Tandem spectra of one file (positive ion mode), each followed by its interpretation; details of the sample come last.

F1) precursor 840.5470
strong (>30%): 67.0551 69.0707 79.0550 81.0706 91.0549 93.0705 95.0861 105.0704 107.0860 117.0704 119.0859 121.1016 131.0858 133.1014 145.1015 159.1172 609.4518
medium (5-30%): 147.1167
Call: Small ions: 159.1172 C12H15+, 147.1167 C11H15+, 145.1015 C11H13+, 133.1014 C10H13+, 131.0858 C10H11+, 121.1016 C9H13+, 119.0859 C9H11+, 117.0704 C9H9+, 107.0860 C8H11+, 105.0704 C8H9+, 95.0861 C7H11+, 93.0705 C7H9+, 91.0549 C7H7+. Often a marker: 91.0549 (benzyl or tropylium); isomers are possible. Energy setting: 27.5.

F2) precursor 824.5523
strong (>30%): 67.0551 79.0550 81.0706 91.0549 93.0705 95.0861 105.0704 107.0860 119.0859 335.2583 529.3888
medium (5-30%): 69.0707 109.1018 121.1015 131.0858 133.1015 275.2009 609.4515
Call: Small ions: 133.1015 C10H13+, 131.0858 C10H11+, 121.1015 C9H13+, 119.0859 C9H11+, 109.1018 C8H13+, 107.0860 C8H11+, 105.0704 C8H9+, 95.0861 C7H11+, 93.0705 C7H9+, 91.0549 C7H7+. Often a marker: 91.0549 (benzyl or tropylium); isomers are possible. Energy setting: 27.5.

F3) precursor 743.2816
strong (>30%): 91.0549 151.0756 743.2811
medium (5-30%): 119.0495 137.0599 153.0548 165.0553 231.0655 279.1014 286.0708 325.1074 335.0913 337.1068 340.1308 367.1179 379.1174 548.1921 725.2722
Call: Losses from the precursor: H2O to 725.2722. Small ions: 153.0548 C8H9O3+, 91.0549 C7H7+. Often a marker: 91.0549 (benzyl or tropylium); isomers are possible. Energy setting: 27.5.

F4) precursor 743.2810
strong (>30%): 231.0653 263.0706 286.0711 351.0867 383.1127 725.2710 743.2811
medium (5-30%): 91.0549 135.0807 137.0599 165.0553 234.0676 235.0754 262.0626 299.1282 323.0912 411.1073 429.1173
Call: Best ion formula, uncertain: C40H43N2O12+. Estimated probability 0.57. Energy setting: 27.5.
Fragment ions: 91.0549: C7H7+; 135.0807: C9H11O+; 137.0599: C8H9O2+; 165.0553: C9H9O3+; 231.0653: C13H11O4+; 234.0676: C16H10O2+•; 235.0754: C16H11O2+; 262.0626: C17H10O3+•; 263.0706: C17H11O3+; 286.0711: C15H12NO5+; 299.1282: C18H19O4+; 351.0867: C20H15O6+; 383.1127: C21H19O7+; 411.1073: C22H19O8+; 725.2710: C40H41N2O11+; 743.2811: precursor

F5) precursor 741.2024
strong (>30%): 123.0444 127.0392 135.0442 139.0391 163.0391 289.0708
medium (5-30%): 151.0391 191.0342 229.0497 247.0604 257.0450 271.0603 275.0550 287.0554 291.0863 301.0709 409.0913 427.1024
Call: Ion C36H37O17+, likely [M+H]+ of C36H36O17; structure open. Class: Flavonoids. Estimated probability 0.97. Energy setting: 27.5.
Chance of each structure for C36H36O17 [M+H]+: 7-O-Glucopyranosylcatechin-(4alpha->8)-catechin, OCC1OC(Oc2cc(O)c3c(c2)OC(c2ccc(O)c(O)c2)C(O)C3c2c(O)cc(O)c3c2OC(c2ccc(O)c(O)c2)C(O)C3)C(O)C(O)C1O: 0.06; OCC1OC(OC2C(c3ccc(O)c(O)c3)Oc3cc(O)cc(O)c3C2c2c(O)cc(O)c3c2OC(c2ccc(O)c(O)c2)C(O)C3)C(O)C(O)C1O: 0.05; something else: 0.89
Fragment ions: 123.0444: C7H7O2+; 127.0392: C6H7O3+; 135.0442: C8H7O2+; 139.0391: C7H7O3+; 151.0391: C8H7O3+; 163.0391: C9H7O3+; 191.0342: C10H7O4+; 229.0497: C13H9O4+; 247.0604: C13H11O5+; 257.0450: C14H9O5+; 271.0603: C15H11O5+; 275.0550: C14H11O6+; 287.0554: C15H11O6+; 289.0708: C15H13O6+; 291.0863: C15H15O6+; 301.0709: C16H13O6+; 427.1024: C22H19O9+

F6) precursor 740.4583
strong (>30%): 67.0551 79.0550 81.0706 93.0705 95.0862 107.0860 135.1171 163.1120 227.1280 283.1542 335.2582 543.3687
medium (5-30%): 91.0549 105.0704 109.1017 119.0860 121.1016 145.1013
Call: Best ion formula, uncertain: C39H66NO12+. Estimated probability 0.64. Energy setting: 27.5.
Fragment ions: 67.0551: C5H7+; 79.0550: C6H7+; 81.0706: C6H9+; 91.0549: C7H7+; 93.0705: C7H9+; 95.0862: C7H11+; 105.0704: C8H9+; 107.0860: C8H11+; 109.1017: C8H13+; 119.0860: C9H11+; 121.1016: C9H13+; 135.1171: C10H15+; 145.1013: C11H13+; 163.1120: C11H15O+; 227.1280: C12H19O4+; 283.1542: C15H23O5+; 335.2582: C21H35O3+; 543.3687: C33H51O6+

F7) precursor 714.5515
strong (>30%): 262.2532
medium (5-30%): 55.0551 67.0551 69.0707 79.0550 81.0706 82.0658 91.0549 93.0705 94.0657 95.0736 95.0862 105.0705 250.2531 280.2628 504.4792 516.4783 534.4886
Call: Tentatively the lipid HexCer 34:2;O3 (C40H75NO9, [M+H]+). Estimated probability 0.61. Energy setting: 27.5.
Fragment ions: 55.0551: C4H7+; 67.0551: C5H7+; 69.0707: C5H9+; 79.0550: C6H7+; 81.0706: C6H9+; 82.0658: C5H8N+; 91.0549: C7H7+; 93.0705: C7H9+; 94.0657: C6H8N+; 95.0862: C7H11+; 105.0705: C8H9+; 250.2531: C17H32N+; 262.2532: C18H32N+; 504.4792: C33H62NO2+; 516.4783: C34H62NO2+; 534.4886: C34H64NO3+

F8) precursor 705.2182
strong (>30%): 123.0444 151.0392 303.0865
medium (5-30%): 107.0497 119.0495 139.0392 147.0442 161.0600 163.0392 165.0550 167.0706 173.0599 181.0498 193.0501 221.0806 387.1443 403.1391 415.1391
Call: Formula candidates: C37H37O14+, score 0.76. The first would be C37H36O14 as [M+H]+. If C37H37O14+: fragments: 415.1391 C22H23O8+, 403.1391 C21H23O8+, 387.1443 C21H23O7+, 303.0865 C16H15O6+, 221.0806 C12H13O4+, 193.0501 C10H9O4+, 181.0498 C9H9O4+, 173.0599 C11H9O2+, 167.0706 C9H11O3+, 165.0550 C9H9O3+, 163.0392 C9H7O3+, 161.0600 C10H9O2+, 151.0392 C8H7O3+, 147.0442 C9H7O2+, 139.0392 C7H7O3+, 123.0444 C7H7O2+, 119.0495 C8H7O+, 107.0497 C7H7O+. Energy setting: 27.5.

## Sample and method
Study organism: Laurus nobilis
Acquired on: Q Exactive
Study: Reference metabolome of Laurus nobilis, several tissues, redundant spectra removed
